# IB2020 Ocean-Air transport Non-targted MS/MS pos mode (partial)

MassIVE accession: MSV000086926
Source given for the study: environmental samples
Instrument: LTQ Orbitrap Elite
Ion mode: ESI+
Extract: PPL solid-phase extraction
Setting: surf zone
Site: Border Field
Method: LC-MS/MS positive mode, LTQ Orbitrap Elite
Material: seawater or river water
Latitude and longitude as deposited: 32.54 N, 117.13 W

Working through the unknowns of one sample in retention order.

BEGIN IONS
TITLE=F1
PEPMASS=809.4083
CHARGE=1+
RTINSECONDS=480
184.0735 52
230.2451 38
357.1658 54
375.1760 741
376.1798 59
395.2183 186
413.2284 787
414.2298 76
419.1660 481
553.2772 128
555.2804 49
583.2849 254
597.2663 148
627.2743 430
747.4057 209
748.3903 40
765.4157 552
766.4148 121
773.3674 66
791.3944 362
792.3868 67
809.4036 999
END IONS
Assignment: Losses from the precursor: H2O to 791.3944, CO2 to 765.4157. Peaks explained: 765.4157 C42H62NaO11+, 413.2284 C23H34NaO5+, 375.1760 C19H28NaO6+. Ion formula probably C43H62NaO13+.

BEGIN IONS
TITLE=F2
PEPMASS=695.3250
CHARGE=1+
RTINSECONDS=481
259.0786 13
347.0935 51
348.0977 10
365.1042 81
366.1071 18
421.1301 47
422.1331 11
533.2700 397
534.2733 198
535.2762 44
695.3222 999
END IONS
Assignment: Losses from the precursor: C6H10O5 to 533.2700. Assigned ions: 533.2700 C27H42NaO9+, 421.1301 C15H26NaO12+, 365.1042 C12H22NaO11+, 347.0935 C12H20NaO10+. Ion formula probably C33H52NaO14+.

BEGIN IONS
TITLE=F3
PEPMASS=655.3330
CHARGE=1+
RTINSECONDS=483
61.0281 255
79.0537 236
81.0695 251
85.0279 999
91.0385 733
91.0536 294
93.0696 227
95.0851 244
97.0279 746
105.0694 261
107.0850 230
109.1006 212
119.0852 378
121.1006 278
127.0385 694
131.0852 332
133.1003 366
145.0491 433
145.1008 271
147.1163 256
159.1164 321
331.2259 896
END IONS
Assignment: Losses from the precursor: C12H20O10 to 331.2259. Peaks explained: 331.2259 C21H31O3+, 97.0279 C5H5O2+, 85.0279 C4H5O2+. Ion formula probably C33H51O13+.

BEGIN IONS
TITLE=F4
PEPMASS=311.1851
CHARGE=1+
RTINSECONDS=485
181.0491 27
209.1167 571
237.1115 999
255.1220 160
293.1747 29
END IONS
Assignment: Losses from the precursor: C4H8 to 255.1220. Assigned ions: 237.1115 C13H17O4+, 209.1167 C12H17O3+. C17H27O5+; most likely C17H26O5 as [M+H]+. No structure assigned.

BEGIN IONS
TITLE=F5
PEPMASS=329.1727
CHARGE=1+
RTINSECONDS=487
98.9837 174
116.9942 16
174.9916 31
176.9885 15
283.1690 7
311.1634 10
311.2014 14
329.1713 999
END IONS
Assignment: Formula candidates: C13H30O7P+ 0.34.

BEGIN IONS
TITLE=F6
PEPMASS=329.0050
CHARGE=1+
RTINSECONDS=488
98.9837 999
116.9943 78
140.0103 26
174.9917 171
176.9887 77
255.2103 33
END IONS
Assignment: Ion formula probably C9H19Cl3O4P+. The selected precursor is its M+2 isotope peak.

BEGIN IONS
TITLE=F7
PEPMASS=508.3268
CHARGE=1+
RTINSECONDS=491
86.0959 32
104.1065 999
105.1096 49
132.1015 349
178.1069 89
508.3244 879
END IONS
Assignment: Fragment formulas: 132.1015 C6H14NO2+, 104.1065 C5H14NO+. [M+H]+ of C28H45NO7; probably CCC=CCC=CCC=CCC=CCC=CCC(=O)OCC(O)COC(OCC[N+](C)(C)C)C(=O)[O-] or a near isomer.
Ranked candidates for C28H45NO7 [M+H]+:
- CCC=CCC=CCC=CCC=CCC=CCC(=O)OCC(O)COC(OCC[N+](C)(C)C)C(=O)[O-]: 71%
- something else: 29%

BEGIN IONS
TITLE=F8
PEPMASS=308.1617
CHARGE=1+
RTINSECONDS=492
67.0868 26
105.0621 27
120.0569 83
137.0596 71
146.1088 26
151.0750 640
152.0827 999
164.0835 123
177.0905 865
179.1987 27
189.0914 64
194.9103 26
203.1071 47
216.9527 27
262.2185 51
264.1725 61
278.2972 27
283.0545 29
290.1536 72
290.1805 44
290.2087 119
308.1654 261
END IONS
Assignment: Low-mass fragments fit 151.0750 C9H11O2+, 137.0596 C8H9O2+. Formula candidates: C13H27NO5P+ 0.22.

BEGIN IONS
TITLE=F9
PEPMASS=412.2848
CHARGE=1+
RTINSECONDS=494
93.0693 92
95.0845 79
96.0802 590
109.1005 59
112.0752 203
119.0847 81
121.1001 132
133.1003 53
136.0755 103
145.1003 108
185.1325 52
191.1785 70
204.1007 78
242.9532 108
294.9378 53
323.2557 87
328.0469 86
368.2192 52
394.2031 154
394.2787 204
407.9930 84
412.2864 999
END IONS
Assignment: Low-mass fragments fit 145.1003 C11H13+, 136.0755 C8H10NO+, 121.1001 C9H13+, 112.0752 C6H10NO+, 96.0802 C6H10N+.

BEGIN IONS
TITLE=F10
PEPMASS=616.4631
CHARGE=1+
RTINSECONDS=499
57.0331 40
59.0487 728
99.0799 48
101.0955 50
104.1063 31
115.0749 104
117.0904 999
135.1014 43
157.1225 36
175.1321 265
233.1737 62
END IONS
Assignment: Main product ions: 117.0904 C6H13O2+, 59.0487 C3H7O+. [M+NH4]+ of C30H62O11, probably PPG (10), CC(O)COC(C)COC(C)COC(C)COC(C)COC(C)COC(C)COC(C)COC(C)COC(C)CO.
Ranked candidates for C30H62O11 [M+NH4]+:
- PPG (10), CC(O)COC(C)COC(C)COC(C)COC(C)COC(C)COC(C)COC(C)COC(C)COC(C)CO: 80%
- CC(O)COC(C)COC(C)COC(C)COC(C)COCC(C)OCC(C)OCC(C)OCC(C)OCC(C)O: 6%
- something else: 14%

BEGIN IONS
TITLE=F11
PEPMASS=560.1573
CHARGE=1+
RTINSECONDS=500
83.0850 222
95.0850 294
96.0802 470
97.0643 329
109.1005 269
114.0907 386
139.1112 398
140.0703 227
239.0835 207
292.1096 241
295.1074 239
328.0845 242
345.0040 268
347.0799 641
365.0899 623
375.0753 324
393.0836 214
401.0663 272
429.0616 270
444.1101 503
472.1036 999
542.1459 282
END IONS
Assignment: Losses from the precursor: H2O to 542.1459. Low-mass fragments fit 139.1112 C9H15O+, 114.0907 C6H12NO+, 97.0643 C6H9O+, 96.0802 C6H10N+, 95.0850 C7H11+. Formula candidates: C27H30NO10S+ 0.18.

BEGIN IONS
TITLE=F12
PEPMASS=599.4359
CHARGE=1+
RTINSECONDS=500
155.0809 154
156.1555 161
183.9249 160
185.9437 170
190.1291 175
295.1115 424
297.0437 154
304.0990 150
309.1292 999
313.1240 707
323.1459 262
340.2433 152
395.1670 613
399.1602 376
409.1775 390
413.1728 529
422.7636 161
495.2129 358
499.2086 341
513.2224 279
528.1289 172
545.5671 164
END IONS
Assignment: Ion formula C30H63O11+; adduct and structure open. This scan alone may not settle the call.

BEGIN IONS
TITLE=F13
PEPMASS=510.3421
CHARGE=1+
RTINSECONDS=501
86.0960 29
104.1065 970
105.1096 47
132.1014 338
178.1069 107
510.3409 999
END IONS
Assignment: Assigned ions: 132.1014 C6H14NO2+, 104.1065 C5H14NO+. [M+H]+ of C28H47NO7; probably LDGCC 18:4, CCC=CCC=CCC=CCC=CCCCCC(=O)OCC(O)COC(OCC[N+](C)(C)C)C(=O)[O-] or a near isomer.
Ranked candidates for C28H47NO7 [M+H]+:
- LDGCC 18:4, CCC=CCC=CCC=CCC=CCCCCC(=O)OCC(O)COC(OCC[N+](C)(C)C)C(=O)[O-]: 77%
- something else: 23%

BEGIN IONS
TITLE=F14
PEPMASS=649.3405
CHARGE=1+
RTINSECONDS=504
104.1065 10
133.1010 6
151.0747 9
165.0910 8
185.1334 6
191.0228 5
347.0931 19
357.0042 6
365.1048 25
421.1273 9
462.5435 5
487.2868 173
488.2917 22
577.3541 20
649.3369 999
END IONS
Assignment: Losses from the precursor: C6H10O5 to 487.2868. Assigned ions: 365.1048 C12H22NaO11+, 347.0931 C12H20NaO10+, 165.0910 C10H13O2+, 151.0747 C9H11O2+. C29H54NaO14+; most likely C29H54O14 as [M+Na]+. No structure assigned.

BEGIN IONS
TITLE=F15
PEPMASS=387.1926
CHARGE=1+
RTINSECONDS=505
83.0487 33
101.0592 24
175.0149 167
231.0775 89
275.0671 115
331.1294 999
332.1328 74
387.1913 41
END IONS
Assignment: Losses from the precursor: C4H8 to 331.1294. Formula candidates: C19H32O6P+ 0.44.

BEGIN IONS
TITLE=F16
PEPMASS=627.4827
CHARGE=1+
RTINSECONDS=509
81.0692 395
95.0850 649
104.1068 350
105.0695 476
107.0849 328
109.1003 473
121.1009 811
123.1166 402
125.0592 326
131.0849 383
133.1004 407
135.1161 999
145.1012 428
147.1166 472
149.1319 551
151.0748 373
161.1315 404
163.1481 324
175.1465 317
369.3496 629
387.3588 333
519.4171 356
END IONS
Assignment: Main product ions: 135.1161 C10H15+, 121.1009 C9H13+, 95.0850 C7H11+. C36H67O8+; most likely C36H66O8 as [M+H]+. No structure assigned.

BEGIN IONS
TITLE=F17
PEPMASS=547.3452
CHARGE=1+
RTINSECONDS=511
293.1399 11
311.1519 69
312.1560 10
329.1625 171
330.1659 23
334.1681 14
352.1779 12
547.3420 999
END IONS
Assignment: Ion formula probably C26H52NaO10+. Another ion of the same compound would help confirm this.

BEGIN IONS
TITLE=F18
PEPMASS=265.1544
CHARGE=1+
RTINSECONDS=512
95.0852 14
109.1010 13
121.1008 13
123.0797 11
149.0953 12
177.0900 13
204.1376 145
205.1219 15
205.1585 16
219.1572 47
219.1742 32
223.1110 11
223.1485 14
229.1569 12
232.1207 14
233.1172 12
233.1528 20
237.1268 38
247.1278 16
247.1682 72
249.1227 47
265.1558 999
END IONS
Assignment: Low-mass fragments fit 149.0953 C10H13O+, 123.0797 C8H11O+, 121.1008 C9H13+, 109.1010 C8H13+, 95.0852 C7H11+.

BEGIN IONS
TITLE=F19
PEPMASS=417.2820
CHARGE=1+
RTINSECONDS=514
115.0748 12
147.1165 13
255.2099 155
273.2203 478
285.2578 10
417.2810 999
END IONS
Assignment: C20H42NaO7+; most likely C20H42O7 as [M+Na]+. No structure assigned. Another ion of the same compound would help confirm this.

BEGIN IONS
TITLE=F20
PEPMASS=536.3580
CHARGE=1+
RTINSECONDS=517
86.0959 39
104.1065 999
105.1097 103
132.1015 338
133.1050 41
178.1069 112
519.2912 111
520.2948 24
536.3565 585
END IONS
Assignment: Ion formula probably C30H50NO7+. Another ion of the same compound would help confirm this.

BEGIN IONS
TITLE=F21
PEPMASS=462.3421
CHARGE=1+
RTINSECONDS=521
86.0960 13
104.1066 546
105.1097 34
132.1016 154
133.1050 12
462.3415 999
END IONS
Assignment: Assigned ions: 132.1016 C6H14NO2+, 104.1066 C5H14NO+. Tentatively LDGCC 14:0, CCCCCCCCCCCCCC(=O)OCC(O)COC(OCC[N+](C)(C)C)C(=O)[O-] or a related isomer (C24H47NO7, [M+H]+).
Ranked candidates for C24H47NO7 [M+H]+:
- LDGCC 14:0, CCCCCCCCCCCCCC(=O)OCC(O)COC(OCC[N+](C)(C)C)C(=O)[O-]: 63%
- something else: 37%

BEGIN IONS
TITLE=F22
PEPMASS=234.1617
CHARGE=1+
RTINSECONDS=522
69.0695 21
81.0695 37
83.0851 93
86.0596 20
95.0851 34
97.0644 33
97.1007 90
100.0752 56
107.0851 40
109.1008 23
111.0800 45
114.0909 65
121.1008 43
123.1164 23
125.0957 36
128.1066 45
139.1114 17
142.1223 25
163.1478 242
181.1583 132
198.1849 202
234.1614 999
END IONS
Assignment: Losses from the precursor: HCl to 198.1849. Fragment formulas: 198.1849 C12H24NO+, 114.0909 C6H12NO+, 111.0800 C7H11O+, 100.0752 C5H10NO+, 97.1007 C7H13+, 83.0851 C6H11+. Ion formula probably C12H25ClNO+.
